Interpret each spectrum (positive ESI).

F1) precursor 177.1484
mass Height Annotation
51.894 3.5
59.050 100.0 C3H7O+
60.053 6.1
64.978 4.5
88.022 29.9
88.969 7.4
90.948 5.7
91.922 4.3
96.973 4.7
119.049 5.3
125.961 6.5
128.951 17.3
131.068 12.0
131.974 14.3
132.969 7.0
135.945 10.6
137.890 5.0
146.961 13.1
159.969 5.5
161.096 5.6
Assignment: Tentative composition C9H21O3+. Likely class: Organooxygen compounds. Estimated probability 0.85. RT = 183 s

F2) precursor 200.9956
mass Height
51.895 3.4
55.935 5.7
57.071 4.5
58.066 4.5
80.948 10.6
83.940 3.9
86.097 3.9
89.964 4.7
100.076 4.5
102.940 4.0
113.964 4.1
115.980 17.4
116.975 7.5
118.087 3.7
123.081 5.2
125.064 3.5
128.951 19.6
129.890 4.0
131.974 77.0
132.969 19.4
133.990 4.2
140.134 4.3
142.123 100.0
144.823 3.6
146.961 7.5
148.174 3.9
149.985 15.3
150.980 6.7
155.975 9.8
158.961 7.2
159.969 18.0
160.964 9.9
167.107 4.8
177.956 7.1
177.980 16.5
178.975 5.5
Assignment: Likely inorganic or metal-containing ion. Estimated probability 0.80. RT = 184 s

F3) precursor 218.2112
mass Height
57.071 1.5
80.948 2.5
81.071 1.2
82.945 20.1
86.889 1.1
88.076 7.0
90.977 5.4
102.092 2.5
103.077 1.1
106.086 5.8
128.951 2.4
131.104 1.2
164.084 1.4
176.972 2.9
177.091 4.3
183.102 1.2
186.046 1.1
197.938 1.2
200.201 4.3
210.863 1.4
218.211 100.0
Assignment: Composition C12H28NO2+; not identified further. RT = 184 s

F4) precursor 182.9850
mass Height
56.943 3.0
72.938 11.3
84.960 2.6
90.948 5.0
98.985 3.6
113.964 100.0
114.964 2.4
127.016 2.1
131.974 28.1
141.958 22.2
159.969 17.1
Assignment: Likely inorganic or metal-containing ion. Estimated probability 0.80. RT = 185 s

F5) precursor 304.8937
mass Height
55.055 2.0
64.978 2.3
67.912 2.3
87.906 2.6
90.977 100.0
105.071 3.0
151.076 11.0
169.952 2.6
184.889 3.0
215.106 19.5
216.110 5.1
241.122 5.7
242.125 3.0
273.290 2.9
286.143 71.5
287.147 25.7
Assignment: Likely inorganic or metal-containing ion. This scan alone may not settle the call. Estimated probability 0.77. RT = 185 s

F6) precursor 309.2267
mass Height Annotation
57.034 8.1 C3H5O+
59.050 100.0 C3H7O+
80.948 18.7
82.946 9.1
90.977 14.1
96.922 11.3
117.091 14.8 C6H13O2+
120.837 6.9
285.814 7.9
307.163 8.3
Assignment: Tentatively PPG (5), CC(O)COC(C)COC(C)COC(C)COC(C)CO (C15H32O6, [M+H]+). Likely class: Organooxygen compounds. Estimated probability 0.63. RT = 186 s.
Ranked candidates for C15H32O6 [M+H]+: PPG (5), CC(O)COC(C)COC(C)COC(C)COC(C)CO: 0.63; CC(O)COCC(C)OC(C)COCC(C)OC(C)CO: 0.05; none of these: 0.32

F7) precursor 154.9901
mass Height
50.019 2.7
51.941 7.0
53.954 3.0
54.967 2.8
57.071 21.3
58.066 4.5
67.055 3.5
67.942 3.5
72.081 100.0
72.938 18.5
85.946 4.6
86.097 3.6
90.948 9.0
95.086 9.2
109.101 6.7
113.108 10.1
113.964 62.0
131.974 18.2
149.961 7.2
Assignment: Likely iron adduct ion: FeC4H7N2O+. Estimated probability 0.94. RT = 187 s

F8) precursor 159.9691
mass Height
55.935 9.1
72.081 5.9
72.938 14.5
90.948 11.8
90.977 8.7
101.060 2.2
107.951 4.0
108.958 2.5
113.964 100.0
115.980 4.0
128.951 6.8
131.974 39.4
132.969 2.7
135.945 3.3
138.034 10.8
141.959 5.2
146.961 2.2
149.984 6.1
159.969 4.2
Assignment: Likely inorganic or metal-containing ion. Estimated probability 0.80. RT = 187 s

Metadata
Species: Homo sapiens
MS platform: Q Exactive
Sample metadata: material: blood plasma
Project: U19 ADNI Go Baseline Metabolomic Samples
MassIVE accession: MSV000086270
